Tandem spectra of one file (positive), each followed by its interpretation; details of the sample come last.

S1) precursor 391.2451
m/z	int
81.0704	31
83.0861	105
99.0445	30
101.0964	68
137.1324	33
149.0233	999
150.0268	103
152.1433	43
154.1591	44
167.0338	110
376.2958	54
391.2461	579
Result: Best ion formula, uncertain: C21H36NaO5+. Observed at 263 s.
Peak assignments: 391.2461 C21H36NaO5+ (precursor); 167.0338 C8H7O4+; 149.0233 C8H5O3+; 101.0964 C6H13O+; 83.0861 C6H11+

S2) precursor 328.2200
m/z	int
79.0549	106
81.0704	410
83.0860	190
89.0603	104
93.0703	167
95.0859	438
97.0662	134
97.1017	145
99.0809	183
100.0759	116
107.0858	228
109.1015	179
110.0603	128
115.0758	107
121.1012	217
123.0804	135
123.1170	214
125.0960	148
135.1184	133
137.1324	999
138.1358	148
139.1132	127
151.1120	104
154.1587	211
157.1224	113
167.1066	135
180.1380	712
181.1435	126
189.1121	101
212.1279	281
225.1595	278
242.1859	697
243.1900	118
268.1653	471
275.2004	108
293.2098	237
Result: Small ions: 157.1224 C9H17O2+, 154.1587 C10H20N+, 125.0960 C8H13O+, 123.1170 C9H15+, 123.0804 C8H11O+, 121.1012 C9H13+, 115.0758 C6H11O2+, 110.0603 C6H8NO+, 109.1015 C8H13+, 107.0858 C8H11+, 100.0759 C5H10NO+, 99.0809 C6H11O+, 97.1017 C7H13+, 95.0859 C7H11+, 93.0703 C7H9+, 89.0603 C4H9O2+, 83.0860 C6H11+, 81.0704 C6H9+, 79.0549 C6H7+. Observed at 251 s.

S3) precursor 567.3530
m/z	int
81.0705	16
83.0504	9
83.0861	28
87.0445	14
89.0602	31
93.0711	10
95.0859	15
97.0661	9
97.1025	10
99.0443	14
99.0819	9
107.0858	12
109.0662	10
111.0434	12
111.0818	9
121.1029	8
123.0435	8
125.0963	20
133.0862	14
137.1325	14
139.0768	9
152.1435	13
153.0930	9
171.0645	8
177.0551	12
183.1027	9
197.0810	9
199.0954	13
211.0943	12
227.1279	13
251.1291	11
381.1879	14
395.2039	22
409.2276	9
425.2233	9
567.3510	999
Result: Small ions: 152.1435 C10H18N+, 137.1325 C10H17+, 125.0963 C8H13O+, 107.0858 C8H11+, 99.0443 C5H7O2+, 95.0859 C7H11+, 89.0602 C4H9O2+, 87.0445 C4H7O2+, 83.0861 C6H11+, 81.0705 C6H9+. Often a marker: 89.0602 (polyethylene glycol unit); isomers are possible. Observed at 267 s.

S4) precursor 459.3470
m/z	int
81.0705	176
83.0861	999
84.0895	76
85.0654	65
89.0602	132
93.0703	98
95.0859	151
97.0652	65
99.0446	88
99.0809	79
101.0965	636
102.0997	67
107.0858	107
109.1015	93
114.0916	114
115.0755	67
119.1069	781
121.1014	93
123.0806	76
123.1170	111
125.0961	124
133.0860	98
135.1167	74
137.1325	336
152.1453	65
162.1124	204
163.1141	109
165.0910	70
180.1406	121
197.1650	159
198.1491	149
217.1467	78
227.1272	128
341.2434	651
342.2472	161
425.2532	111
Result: Small ions: 137.1325 C10H17+, 135.1167 C10H15+, 125.0961 C8H13O+, 123.1170 C9H15+, 123.0806 C8H11O+, 121.1014 C9H13+, 119.1069 C6H15O2+, 115.0755 C6H11O2+, 114.0916 C6H12NO+, 109.1015 C8H13+, 107.0858 C8H11+, 101.0965 C6H13O+, 99.0809 C6H11O+, 99.0446 C5H7O2+, 97.0652 C6H9O+, 95.0859 C7H11+, 93.0703 C7H9+, 89.0602 C4H9O2+, 85.0654 C5H9O+, 83.0861 C6H11+, 81.0705 C6H9+. Observed at 258 s.

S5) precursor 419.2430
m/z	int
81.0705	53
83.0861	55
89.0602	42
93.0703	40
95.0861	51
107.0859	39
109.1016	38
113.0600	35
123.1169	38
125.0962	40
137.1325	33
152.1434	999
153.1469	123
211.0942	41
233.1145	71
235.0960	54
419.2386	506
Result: Small ions: 152.1434 C10H18N+, 95.0861 C7H11+, 83.0861 C6H11+, 81.0705 C6H9+. Observed at 260 s.

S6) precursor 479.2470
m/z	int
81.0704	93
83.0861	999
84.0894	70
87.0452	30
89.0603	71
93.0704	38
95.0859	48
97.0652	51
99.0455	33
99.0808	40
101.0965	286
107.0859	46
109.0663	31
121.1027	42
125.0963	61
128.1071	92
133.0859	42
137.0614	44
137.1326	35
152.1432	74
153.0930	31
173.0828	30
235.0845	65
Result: Small ions: 152.1432 C10H18N+, 128.1071 C7H14NO+, 125.0963 C8H13O+, 101.0965 C6H13O+, 97.0652 C6H9O+, 89.0603 C4H9O2+, 83.0861 C6H11+, 81.0704 C6H9+. Observed at 258 s.

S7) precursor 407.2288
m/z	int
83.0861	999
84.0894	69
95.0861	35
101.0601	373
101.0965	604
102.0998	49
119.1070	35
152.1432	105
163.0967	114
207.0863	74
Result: Tentative formulas, best first: C20H31N4O5+ 0.17; C19H35O9+ 0.16. Small ions: 152.1432 C10H18N+, 101.0965 C6H13O+, 101.0601 C5H9O2+, 83.0861 C6H11+. Observed at 260 s.

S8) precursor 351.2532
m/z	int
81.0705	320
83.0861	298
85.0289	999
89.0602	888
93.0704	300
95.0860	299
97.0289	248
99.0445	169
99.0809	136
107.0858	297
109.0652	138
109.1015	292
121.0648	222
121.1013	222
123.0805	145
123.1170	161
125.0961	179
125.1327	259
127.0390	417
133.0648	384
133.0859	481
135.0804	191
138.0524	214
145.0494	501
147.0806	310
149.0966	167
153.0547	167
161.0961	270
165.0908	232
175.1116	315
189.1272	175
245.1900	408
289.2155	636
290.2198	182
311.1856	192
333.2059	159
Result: Small ions: 153.0547 C8H9O3+, 149.0966 C10H13O+, 135.0804 C9H11O+, 127.0390 C6H7O3+, 125.1327 C9H17+, 125.0961 C8H13O+, 123.1170 C9H15+, 123.0805 C8H11O+, 121.1013 C9H13+, 121.0648 C8H9O+, 109.1015 C8H13+, 109.0652 C7H9O+, 107.0858 C8H11+, 99.0809 C6H11O+, 99.0445 C5H7O2+, 97.0289 C5H5O2+, 95.0860 C7H11+, 93.0704 C7H9+, 89.0602 C4H9O2+, 85.0289 C4H5O2+, 83.0861 C6H11+, 81.0705 C6H9+. Often a marker: 89.0602 (polyethylene glycol unit); isomers are possible. Observed at 261 s.

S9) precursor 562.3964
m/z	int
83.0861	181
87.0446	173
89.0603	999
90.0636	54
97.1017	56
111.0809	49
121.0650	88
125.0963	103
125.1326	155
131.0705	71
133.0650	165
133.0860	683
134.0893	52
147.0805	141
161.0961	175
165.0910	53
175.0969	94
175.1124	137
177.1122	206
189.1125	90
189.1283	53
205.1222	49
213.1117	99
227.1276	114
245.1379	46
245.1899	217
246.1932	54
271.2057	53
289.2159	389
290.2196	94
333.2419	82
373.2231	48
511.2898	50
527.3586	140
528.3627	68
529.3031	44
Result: Tentative formulas, best first: C29H56NO9+ 0.19. Losses from the precursor: H2O + NH3 to 527.3586. Small ions: 131.0705 C6H11O3+, 125.1326 C9H17+, 125.0963 C8H13O+, 121.0650 C8H9O+, 97.1017 C7H13+, 89.0603 C4H9O2+, 87.0446 C4H7O2+, 83.0861 C6H11+. Often a marker: 89.0603 (polyethylene glycol unit); isomers are possible. Observed at 267 s.

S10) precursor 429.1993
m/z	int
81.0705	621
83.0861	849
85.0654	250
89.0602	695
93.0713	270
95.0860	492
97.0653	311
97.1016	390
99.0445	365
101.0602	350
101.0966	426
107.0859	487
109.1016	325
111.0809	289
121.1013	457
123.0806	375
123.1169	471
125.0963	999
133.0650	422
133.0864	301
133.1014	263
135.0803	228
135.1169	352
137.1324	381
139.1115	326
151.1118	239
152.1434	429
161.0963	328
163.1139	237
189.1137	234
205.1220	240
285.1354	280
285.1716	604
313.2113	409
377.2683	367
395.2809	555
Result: Small ions: 152.1434 C10H18N+, 151.1118 C10H15O+, 137.1324 C10H17+, 135.1169 C10H15+, 125.0963 C8H13O+, 123.1169 C9H15+, 123.0806 C8H11O+, 121.1013 C9H13+, 111.0809 C7H11O+, 109.1016 C8H13+, 107.0859 C8H11+, 101.0966 C6H13O+, 101.0602 C5H9O2+, 99.0445 C5H7O2+, 97.1016 C7H13+, 97.0653 C6H9O+, 95.0860 C7H11+, 89.0602 C4H9O2+, 85.0654 C5H9O+, 83.0861 C6H11+, 81.0705 C6H9+. Often a marker: 89.0602 (polyethylene glycol unit); isomers are possible. Observed at 259 s.

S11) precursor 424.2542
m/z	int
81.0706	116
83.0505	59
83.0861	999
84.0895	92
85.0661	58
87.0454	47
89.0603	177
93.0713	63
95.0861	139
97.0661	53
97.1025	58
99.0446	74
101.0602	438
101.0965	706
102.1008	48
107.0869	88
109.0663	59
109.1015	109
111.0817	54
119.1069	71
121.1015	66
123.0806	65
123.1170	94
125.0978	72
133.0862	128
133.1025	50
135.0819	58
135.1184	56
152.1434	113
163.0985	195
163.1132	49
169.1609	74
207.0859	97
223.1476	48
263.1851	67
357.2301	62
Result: Tentative formulas, best first: C19H38NO9+ 0.69. If right, neutral C19H34O9, [M+NH4]+. Assuming C19H38NO9+: main product ions: 263.1851 C13H27O5+, 223.1476 C17H19+, 207.0859 C8H15O6+, 152.1434 C10H18N+, 123.1170 C9H15+, 123.0806 C8H11O+, 121.1015 C9H13+, 119.1069 C6H15O2+, 109.1015 C8H13+, 101.0965 C6H13O+, 101.0602 C5H9O2+, 99.0446 C5H7O2+, 95.0861 C7H11+, 89.0603 C4H9O2+, 83.0861 C6H11+, 81.0706 C6H9+. Observed at 260 s.

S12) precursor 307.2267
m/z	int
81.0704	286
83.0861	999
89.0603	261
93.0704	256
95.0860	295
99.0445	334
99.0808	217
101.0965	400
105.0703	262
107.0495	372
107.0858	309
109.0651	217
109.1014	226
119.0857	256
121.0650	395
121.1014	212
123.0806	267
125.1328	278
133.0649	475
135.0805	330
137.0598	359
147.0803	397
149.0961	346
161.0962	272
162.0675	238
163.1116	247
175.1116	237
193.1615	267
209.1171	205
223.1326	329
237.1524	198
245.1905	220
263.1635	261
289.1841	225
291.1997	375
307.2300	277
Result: C19H31O3+; most likely C19H30O3 as [M+H]+. No structure assigned. Observed at 260 s.
Peak assignments: 307.2300 C19H31O3+ (precursor); 263.1635 C16H23O3+ (C3H8 lost); 245.1905 C17H25O+ (C2H6O2 lost); 223.1326 C13H19O3+ (C6H12 lost); 209.1171 C12H17O3+ (C7H14 lost); 175.1116 C12H15O+; 163.1116 C11H15O+; 162.0675 C10H10O2+•; 161.0962 C11H13O+; 149.0961 C10H13O+; 147.0803 C10H11O+; 137.0598 C8H9O2+; 135.0805 C9H11O+; 133.0649 C9H9O+; 125.1328 C9H17+; 123.0806 C8H11O+; 121.1014 C9H13+; 121.0650 C8H9O+; 119.0857 C9H11+; 109.1014 C8H13+; 109.0651 C7H9O+; 107.0858 C8H11+; 107.0495 C7H7O+; 105.0703 C8H9+; 101.0965 C6H13O+; 99.0808 C6H11O+; 99.0445 C5H7O2+; 95.0860 C7H11+; 93.0704 C7H9+; 83.0861 C6H11+; 81.0704 C6H9+

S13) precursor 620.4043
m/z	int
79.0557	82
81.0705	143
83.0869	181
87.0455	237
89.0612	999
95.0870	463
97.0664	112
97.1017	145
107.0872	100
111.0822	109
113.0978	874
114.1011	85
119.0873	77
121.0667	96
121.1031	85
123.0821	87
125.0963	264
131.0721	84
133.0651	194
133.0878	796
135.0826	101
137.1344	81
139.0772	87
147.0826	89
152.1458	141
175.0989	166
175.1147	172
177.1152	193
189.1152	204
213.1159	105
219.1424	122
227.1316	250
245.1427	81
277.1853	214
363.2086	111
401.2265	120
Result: Small ions: 125.0963 C8H13O+, 97.1017 C7H13+, 81.0705 C6H9+. Observed at 253 s.

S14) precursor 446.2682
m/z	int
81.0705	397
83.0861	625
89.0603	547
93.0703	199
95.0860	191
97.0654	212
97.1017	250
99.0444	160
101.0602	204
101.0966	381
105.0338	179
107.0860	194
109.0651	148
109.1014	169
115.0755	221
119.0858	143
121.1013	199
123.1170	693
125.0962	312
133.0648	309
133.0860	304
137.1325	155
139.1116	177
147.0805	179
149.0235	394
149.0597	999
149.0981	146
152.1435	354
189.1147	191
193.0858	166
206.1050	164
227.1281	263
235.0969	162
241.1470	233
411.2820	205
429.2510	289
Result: Small ions: 152.1435 C10H18N+, 137.1325 C10H17+, 125.0962 C8H13O+, 123.1170 C9H15+, 121.1013 C9H13+, 119.0858 C9H11+, 115.0755 C6H11O2+, 109.1014 C8H13+, 109.0651 C7H9O+, 107.0860 C8H11+, 101.0966 C6H13O+, 101.0602 C5H9O2+, 99.0444 C5H7O2+, 97.1017 C7H13+, 97.0654 C6H9O+, 95.0860 C7H11+, 93.0703 C7H9+, 89.0603 C4H9O2+, 83.0861 C6H11+, 81.0705 C6H9+. Often a marker: 89.0603 (polyethylene glycol unit); isomers are possible. Observed at 259 s.

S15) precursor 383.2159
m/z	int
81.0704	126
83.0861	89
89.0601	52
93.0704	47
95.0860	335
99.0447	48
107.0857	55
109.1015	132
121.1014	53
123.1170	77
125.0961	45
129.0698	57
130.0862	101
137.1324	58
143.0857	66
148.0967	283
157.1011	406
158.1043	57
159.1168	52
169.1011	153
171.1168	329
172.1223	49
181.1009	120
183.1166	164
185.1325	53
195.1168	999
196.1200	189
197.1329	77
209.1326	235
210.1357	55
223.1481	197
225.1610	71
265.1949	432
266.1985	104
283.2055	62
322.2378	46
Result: Small ions: 171.1168 C13H15+, 169.1011 C13H13+, 159.1168 C12H15+, 157.1011 C12H13+, 148.0967 C6H14NO3+, 143.0857 C11H11+, 137.1324 C10H17+, 130.0862 C6H12NO2+, 129.0698 C10H9+, 123.1170 C9H15+, 121.1014 C9H13+, 109.1015 C8H13+, 107.0857 C8H11+, 95.0860 C7H11+, 89.0601 C4H9O2+, 83.0861 C6H11+, 81.0704 C6H9+. Observed at 261 s.

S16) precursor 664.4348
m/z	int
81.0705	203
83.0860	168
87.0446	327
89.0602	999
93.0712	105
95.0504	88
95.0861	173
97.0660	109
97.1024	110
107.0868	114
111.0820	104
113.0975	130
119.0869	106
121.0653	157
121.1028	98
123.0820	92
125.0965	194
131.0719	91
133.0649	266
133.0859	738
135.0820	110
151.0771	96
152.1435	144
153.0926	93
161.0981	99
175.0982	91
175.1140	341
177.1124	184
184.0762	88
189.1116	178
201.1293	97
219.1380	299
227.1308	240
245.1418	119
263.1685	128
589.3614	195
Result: Small ions: 152.1435 C10H18N+, 125.0965 C8H13O+, 121.0653 C8H9O+, 95.0861 C7H11+, 89.0602 C4H9O2+, 87.0446 C4H7O2+, 83.0860 C6H11+, 81.0705 C6H9+. Often a marker: 89.0602 (polyethylene glycol unit); isomers are possible. Observed at 256 s.

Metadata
Listed for the study as a whole: Homo sapiens, environmental samples
Mass spectrometer: Orbitrap (Q-Exactive)
Study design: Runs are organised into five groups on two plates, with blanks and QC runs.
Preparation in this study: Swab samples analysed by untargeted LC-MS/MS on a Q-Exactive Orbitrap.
Sample: material: swab
